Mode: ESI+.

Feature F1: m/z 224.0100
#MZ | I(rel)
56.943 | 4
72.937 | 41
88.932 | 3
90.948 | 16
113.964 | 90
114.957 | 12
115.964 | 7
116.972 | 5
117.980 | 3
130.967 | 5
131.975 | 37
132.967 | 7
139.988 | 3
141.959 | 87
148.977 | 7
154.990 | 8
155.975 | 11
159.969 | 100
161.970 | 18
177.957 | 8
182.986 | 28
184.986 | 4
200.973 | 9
Likely inorganic or metal-containing ion. Confidence 0.80. RT = 4.5 min

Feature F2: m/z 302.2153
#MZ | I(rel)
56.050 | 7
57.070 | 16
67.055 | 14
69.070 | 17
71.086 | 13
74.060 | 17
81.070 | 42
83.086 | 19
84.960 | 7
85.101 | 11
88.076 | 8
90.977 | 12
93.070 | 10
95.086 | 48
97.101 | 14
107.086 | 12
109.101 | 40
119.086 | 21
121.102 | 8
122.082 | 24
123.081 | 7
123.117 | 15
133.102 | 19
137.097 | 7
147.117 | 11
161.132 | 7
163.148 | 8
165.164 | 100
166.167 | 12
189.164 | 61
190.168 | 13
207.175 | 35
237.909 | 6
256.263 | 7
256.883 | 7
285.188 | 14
Ion formula probably C16H32NO2S+. Confidence 0.81. RT = 4.4 min.
Peaks: 285.188 C16H29O2S+ (NH3 lost) | 207.175 C14H23O+ (C2H9NOS lost) | 189.164 C14H21+ | 165.164 C12H21+ | 163.148 C12H19+ | 161.132 C12H17+ | 147.117 C11H15+ | 137.097 C9H13O+ | 133.102 C10H13+ | 123.117 C9H15+ | 123.081 C8H11O+ | 121.102 C9H13+ | 119.086 C9H11+ | 109.101 C8H13+ | 107.086 C8H11+ | 97.101 C7H13+ | 95.086 C7H11+ | 93.070 C7H9+ | 88.076 C4H10NO+ | 85.101 C6H13+ | 83.086 C6H11+ | 81.070 C6H9+ | 74.060 C3H8NO+ | 71.086 C5H11+ | 69.070 C5H9+ | 67.055 C5H7+ | 57.070 C4H9+ | 56.050 C3H6N+

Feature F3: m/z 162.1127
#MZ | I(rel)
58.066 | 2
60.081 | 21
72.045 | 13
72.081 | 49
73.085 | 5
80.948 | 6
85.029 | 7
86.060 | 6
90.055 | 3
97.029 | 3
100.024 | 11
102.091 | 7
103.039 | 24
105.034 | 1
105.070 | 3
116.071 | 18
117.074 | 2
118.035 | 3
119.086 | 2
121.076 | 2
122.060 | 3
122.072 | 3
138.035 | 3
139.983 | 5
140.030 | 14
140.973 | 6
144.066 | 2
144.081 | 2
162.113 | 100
Neutral losses: C2H6O to 116.071, C3H9N to 103.039, C2H4O2 to 102.091. Ranked ion formulas (unconfirmed): C7H16NO3+, score 0.53. Assuming C7H16NO3+: main product ions: 116.071 C5H10NO2+, 103.039 C4H7O3+, 102.091 C5H12NO+, 90.055 C3H8NO2+, 86.060 C4H8NO+, 85.029 C4H5O2+, 72.081 C4H10N+, 72.045 C3H6NO+, 60.081 C3H10N+. RT = 4.4 min

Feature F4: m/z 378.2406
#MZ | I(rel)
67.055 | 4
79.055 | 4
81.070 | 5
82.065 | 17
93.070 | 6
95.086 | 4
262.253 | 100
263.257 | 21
The ion is C18H37NO5P+. Much of the strong signal is not assigned to this ion. RT = 4.5 min

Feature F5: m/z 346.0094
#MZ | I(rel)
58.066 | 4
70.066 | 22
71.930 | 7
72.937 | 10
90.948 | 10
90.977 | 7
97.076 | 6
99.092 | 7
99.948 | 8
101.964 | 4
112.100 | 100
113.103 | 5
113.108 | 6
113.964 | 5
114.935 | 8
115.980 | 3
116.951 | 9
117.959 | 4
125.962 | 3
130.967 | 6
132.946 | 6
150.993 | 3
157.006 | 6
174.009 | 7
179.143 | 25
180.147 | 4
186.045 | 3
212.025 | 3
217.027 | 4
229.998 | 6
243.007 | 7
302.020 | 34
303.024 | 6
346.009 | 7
Probably not a sample metabolite as such: iron adduct ion, FeC10H14N2O8+. Confidence 0.70. RT = 4.4 min

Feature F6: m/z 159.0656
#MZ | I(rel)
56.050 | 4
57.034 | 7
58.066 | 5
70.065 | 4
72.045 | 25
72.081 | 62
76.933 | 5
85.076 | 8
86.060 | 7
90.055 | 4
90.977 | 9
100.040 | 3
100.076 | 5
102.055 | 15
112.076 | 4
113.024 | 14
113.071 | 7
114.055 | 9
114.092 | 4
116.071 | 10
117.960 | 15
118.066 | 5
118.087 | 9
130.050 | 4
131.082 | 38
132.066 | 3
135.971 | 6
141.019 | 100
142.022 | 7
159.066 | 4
Ion formula probably C7H11O4+. The call may need more than this one scan. Much of the strong signal is not assigned to this ion. RT = 4.4 min

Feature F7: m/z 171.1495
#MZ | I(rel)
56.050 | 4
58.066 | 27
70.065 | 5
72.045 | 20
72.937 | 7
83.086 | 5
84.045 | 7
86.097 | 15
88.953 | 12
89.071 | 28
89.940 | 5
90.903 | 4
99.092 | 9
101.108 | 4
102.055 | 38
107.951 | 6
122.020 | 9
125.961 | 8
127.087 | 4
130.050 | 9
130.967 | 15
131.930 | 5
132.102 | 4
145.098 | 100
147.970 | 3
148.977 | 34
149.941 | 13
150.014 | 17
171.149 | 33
Ion formula probably C9H19N2O+. A better scan would help confirm this. Much of the strong signal is not assigned to this ion. RT = 4.4 min

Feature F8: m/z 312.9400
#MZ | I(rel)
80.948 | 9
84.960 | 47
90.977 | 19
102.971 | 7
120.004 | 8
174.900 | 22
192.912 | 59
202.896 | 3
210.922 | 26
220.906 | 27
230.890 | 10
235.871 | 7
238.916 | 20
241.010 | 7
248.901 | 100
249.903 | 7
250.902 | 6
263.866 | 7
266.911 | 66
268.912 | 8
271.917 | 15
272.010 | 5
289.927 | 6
Likely inorganic or metal-containing ion. Confidence 0.80. RT = 4.4 min

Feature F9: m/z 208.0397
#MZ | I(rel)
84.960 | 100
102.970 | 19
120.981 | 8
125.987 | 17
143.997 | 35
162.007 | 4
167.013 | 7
Probably not a sample metabolite as such: calcium adduct ion, CaC7H10N3O2+. Confidence 0.80. RT = 4.5 min

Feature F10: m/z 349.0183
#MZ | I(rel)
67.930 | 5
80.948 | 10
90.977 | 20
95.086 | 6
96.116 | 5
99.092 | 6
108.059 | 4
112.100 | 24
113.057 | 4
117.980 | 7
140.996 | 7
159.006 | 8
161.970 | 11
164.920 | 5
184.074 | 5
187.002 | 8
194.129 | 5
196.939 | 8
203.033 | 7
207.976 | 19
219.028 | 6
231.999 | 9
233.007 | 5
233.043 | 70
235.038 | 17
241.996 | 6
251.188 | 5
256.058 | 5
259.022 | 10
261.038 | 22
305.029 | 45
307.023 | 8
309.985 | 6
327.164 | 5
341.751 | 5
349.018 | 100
Neutral losses: CO2 to 305.029. By mass alone: 99.092 C5H11N2+, 95.086 C7H11+. RT = 4.5 min

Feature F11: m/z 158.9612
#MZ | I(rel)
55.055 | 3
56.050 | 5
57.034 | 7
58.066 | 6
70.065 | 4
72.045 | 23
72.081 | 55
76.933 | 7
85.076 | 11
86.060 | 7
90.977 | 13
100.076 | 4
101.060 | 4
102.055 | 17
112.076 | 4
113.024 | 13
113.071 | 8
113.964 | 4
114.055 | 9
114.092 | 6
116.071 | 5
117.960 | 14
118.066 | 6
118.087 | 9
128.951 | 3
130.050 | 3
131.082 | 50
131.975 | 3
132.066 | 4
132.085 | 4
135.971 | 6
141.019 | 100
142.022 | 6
No annotation. RT = 4.4 min

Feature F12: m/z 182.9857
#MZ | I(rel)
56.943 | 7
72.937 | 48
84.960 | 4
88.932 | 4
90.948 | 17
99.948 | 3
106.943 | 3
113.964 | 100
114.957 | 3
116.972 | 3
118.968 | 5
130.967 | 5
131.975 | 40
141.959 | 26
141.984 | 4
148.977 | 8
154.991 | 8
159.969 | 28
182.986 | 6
Likely inorganic or metal-containing ion. Confidence 0.80. RT = 4.5 min

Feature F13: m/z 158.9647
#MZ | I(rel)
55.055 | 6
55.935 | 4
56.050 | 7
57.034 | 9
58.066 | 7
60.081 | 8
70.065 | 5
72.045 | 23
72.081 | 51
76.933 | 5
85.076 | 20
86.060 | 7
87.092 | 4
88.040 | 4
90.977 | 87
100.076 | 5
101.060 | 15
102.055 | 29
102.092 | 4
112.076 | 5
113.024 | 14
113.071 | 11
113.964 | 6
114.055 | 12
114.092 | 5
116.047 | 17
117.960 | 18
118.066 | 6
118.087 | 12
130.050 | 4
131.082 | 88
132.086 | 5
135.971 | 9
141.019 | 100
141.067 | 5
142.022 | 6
No annotation. RT = 4.3 min

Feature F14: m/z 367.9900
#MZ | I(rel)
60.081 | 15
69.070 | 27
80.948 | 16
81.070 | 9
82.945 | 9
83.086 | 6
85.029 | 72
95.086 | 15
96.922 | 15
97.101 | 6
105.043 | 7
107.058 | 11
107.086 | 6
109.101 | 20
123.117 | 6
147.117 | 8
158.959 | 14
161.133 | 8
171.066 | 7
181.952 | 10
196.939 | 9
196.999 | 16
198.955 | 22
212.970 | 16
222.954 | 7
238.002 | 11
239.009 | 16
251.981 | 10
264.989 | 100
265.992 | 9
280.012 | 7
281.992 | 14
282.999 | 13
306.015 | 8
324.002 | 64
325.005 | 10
Probably not a sample metabolite as such: iron adduct ion, FeC9H14NO11+. A better scan would help confirm this. Confidence 0.61. RT = 4.3 min

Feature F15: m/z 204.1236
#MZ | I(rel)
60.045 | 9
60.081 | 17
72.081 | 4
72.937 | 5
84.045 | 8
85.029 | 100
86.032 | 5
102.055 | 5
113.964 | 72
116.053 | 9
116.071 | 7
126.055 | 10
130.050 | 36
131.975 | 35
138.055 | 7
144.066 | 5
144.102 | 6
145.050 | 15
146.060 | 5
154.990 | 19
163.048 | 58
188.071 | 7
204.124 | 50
Tentatively Acetylcarnitine, CC(=O)OC(CC(=O)O)C[N+](C)(C)C (C9H18NO4, [M]+). RT = 4.5 min

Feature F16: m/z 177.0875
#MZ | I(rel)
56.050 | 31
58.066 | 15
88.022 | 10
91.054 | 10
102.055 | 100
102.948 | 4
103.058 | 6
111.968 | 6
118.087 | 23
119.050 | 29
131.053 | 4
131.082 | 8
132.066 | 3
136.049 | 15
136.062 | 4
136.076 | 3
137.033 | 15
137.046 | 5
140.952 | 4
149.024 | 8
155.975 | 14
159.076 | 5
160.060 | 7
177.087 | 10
Tentatively Ethylenediaminediacetic acid, O=C(O)CNCCNCC(=O)O (C6H12N2O4, [M+H]+). Confidence 0.59. RT = 4.5 min.
Chance of each structure for C6H12N2O4 [M+H]+: Ethylenediaminediacetic acid, O=C(O)CNCCNCC(=O)O 59% | 2-amino-3-(carboxymethylamino)butanoic acid, CC(NCC(=O)O)C(N)C(=O)O 10% | 2-amino-4-(2-aminoacetyl)oxybutanoic acid, NCC(=O)OCCC(N)C(=O)O 6% | none of these 25%
Peaks: 177.087 C6H13N2O4+ (precursor) | 160.060 C6H10NO4+ (NH3 lost) | 159.076 C6H11N2O3+ (H2O lost) | 131.082 C5H11N2O2+ (CH2O2 lost) | 118.087 C5H12NO2+ (CHNO2 lost) | 102.055 C4H8NO2+ (C2H5NO2 lost) | 58.066 C3H8N+ | 56.050 C3H6N+

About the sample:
Organism or sample type: Mus musculus
Instrument: Q Exactive
Preparation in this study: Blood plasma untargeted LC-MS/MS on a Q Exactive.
Time: 10 weeks
Material: blood plasma
Data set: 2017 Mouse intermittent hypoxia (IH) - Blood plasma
